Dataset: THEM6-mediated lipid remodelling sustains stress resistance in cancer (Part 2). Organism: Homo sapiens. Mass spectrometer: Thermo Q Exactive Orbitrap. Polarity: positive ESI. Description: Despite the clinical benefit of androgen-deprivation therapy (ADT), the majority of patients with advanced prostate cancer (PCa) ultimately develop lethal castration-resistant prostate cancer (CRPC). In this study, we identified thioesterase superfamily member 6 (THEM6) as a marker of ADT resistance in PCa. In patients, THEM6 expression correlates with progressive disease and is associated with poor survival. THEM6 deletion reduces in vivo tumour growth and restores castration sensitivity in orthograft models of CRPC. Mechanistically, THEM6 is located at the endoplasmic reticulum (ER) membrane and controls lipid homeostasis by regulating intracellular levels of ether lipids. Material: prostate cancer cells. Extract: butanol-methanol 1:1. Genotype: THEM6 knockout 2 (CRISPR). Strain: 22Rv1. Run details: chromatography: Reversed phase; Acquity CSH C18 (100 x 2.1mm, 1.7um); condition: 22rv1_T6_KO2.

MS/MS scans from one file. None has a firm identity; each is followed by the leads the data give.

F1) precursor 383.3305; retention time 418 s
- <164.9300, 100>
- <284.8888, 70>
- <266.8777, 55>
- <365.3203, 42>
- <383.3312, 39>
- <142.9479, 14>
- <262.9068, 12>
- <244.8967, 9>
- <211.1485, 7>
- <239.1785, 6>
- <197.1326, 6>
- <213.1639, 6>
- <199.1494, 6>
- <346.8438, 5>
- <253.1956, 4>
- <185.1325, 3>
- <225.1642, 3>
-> Ion formula probably C27H43O+. This ion alone may not settle the call. Much of the strong signal is not assigned to this ion.

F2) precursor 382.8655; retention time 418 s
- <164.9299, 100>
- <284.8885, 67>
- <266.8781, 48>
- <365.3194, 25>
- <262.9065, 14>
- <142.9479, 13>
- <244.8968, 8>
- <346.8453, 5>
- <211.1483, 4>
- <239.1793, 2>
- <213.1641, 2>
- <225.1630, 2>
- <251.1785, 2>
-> Likely inorganic or metal-containing ion.

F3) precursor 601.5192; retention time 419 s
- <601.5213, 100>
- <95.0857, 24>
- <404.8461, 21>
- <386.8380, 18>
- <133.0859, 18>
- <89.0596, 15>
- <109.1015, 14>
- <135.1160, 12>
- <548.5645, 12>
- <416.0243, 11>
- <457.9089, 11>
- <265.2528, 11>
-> Ion formula probably C39H69O4+.
Peak assignments: 95.0857: C7H11+; 109.1015: C8H13+; 135.1160: C10H15+; 265.2528: C18H33O+; 601.5213: C39H69O4+ (precursor)

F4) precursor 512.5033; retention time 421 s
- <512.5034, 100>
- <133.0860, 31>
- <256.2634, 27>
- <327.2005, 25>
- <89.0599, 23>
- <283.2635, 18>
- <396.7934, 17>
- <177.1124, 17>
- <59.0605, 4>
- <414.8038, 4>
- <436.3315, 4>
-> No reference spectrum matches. Formula: undetermined. Fragments with one fitting formula: 133.0860 C6H13O3+, 89.0599 C4H9O2+, 59.0605 C2H7N2+. Commonly read as 133.0860 (polyethylene glycol unit), 89.0599 (polyethylene glycol unit), though other structures fit.

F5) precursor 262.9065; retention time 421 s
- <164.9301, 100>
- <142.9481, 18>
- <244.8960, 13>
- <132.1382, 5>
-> Likely inorganic or metal-containing ion.

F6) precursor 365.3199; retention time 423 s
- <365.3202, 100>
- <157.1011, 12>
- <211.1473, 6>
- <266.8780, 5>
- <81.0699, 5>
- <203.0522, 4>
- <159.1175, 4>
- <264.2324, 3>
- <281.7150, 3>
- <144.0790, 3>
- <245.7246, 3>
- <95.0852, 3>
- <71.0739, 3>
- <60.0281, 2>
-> Ion formula probably C27H41+.
Peak assignments: 81.0699: C6H9+; 95.0852: C7H11+; 157.1011: C12H13+; 159.1175: C12H15+; 211.1473: C16H19+; 365.3202: C27H41+ (precursor)
Structure candidates, most likely first: 0.32 alfacalcidol, C=C1C(=CC=C2CCCC3(C)C2CCC3C(C)CCCC(C)C)CC(O)CC1O as [M+H-2H2O]+; 0.04 CC(C)CCCC(C)C1CCC2C3=CC=C4C=CC=CC4(C)C3CCC21C as [M+H]+; 0.04 CC(C)C#CCC(C)C1CC=C2C3=C(CCC21C)C1(C)CCCCC1CC3 as [M+H]+; 0.60 other

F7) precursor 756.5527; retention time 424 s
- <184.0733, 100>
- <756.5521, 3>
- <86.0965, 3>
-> Likely formula C42H78NO8P ([M+H]+, ion C42H79NO8P+). Likely class: Glycerophospholipids.
Peak assignments: 184.0733: C5H15NO4P+; 756.5521: C42H79NO8P+ (precursor)

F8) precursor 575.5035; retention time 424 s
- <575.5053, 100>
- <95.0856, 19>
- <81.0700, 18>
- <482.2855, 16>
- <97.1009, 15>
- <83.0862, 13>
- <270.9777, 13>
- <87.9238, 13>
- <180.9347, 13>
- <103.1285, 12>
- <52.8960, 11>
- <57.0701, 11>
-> Ion formula probably C37H67O4+.

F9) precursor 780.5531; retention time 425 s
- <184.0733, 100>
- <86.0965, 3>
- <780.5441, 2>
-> Likely the lipid PC 36:5 (C44H78NO8P, [M+H]+).
Peak assignments: 184.0733: C5H15NO4P+

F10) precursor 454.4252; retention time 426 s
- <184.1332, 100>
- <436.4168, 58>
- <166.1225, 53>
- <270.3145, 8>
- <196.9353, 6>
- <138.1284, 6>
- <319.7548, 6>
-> [M+H]+ of C28H55NO3; a weak lead is 10-(octadecylamino)-10-oxodecanoic acid, CCCCCCCCCCCCCCCCCCNC(=O)CCCCCCCCC(=O)O or something close to it.
Peak assignments: 138.1284: C9H16N+; 166.1225: C10H16NO+; 184.1332: C10H18NO2+; 436.4168: C28H54NO2+ (loss of H2O)
Structure candidates for C28H55NO3 [M+H]+, most likely first: 0.70 10-(octadecylamino)-10-oxodecanoic acid, CCCCCCCCCCCCCCCCCCNC(=O)CCCCCCCCC(=O)O; 0.30 other

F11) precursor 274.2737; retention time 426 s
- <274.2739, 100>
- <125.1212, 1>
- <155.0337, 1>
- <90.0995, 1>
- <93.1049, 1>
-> Ion formula probably C16H36NO2+.

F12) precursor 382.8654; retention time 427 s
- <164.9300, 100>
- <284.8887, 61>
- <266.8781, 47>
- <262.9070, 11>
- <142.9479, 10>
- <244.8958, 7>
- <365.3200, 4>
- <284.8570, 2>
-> Likely inorganic or metal-containing ion.

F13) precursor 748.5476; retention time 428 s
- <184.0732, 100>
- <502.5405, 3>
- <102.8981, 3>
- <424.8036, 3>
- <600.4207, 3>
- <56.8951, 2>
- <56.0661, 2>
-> Likely the lipid PS O-34:1 (C40H78NO9P, [M+H]+).
Peak assignments: 184.0732: C5H15NO4P+

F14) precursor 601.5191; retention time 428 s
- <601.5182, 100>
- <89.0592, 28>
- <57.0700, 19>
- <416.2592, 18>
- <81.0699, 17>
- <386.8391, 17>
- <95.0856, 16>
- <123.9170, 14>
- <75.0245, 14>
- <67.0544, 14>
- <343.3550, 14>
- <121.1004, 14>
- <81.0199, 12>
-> Ion formula probably C39H69O4+.
Peak assignments: 57.0700: C4H9+; 67.0544: C5H7+; 81.0699: C6H9+; 95.0856: C7H11+; 121.1004: C9H13+; 601.5182: C39H69O4+ (precursor)

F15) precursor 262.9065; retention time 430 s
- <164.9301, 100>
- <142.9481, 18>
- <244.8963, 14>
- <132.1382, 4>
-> Likely inorganic or metal-containing ion.

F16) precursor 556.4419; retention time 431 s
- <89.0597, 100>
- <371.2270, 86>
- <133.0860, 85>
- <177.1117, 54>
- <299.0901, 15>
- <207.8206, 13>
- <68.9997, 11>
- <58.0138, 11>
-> [M+NH4]+ of C28H58O9; probably Octaethylene glycol monododecyl ether, CCCCCCCCCCCCOCCOCCOCCOCCOCCOCCOCCOCCO or a near isomer.
Peak assignments: 89.0597: C4H9O2+; 133.0860: C6H13O3+; 177.1117: C8H17O4+; 371.2270: C16H35O9+
Structure candidates for C28H58O9 [M+NH4]+, most likely first: 0.74 Octaethylene glycol monododecyl ether, CCCCCCCCCCCCOCCOCCOCCOCCOCCOCCOCCOCCO; 0.26 other

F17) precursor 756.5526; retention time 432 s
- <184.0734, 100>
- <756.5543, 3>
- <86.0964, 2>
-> Likely formula C42H78NO8P ([M+H]+, ion C42H79NO8P+).
Peak assignments: 184.0734: C5H15NO4P+; 756.5543: C42H79NO8P+ (precursor)

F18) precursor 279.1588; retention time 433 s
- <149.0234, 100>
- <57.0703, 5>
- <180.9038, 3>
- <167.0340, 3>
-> [M+H]+ of C16H22O4; a weak lead is Dibutyl phthalate, CCCCOC(=O)c1ccccc1C(=O)OCCCC or something close to it. Likely class: Benzene and substituted derivatives.
Peak assignments: 57.0703: C4H9+; 149.0234: C8H5O3+
Structure candidates for C16H22O4 [M+H]+, most likely first: 0.41 Dibutyl phthalate, CCCCOC(=O)c1ccccc1C(=O)OCCCC; 0.09 Octyl hydrogen phthalate, CCCCCCCCOC(=O)c1ccccc1C(=O)O; 0.06 Diisobutyl phthalate, CC(C)COC(=O)c1ccccc1C(=O)OCC(C)C; 0.04 Butyl isobutyl phthalate, CCCCOC(=O)c1ccccc1C(=O)OCC(C)C; 0.40 other

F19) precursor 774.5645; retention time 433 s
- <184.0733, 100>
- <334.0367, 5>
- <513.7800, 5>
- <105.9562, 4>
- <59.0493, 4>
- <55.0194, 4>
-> Likely the lipid PC 34:2;O (C42H80NO9P, [M+H]+).
Peak assignments: 59.0493: C3H7O+; 184.0733: C5H15NO4P+
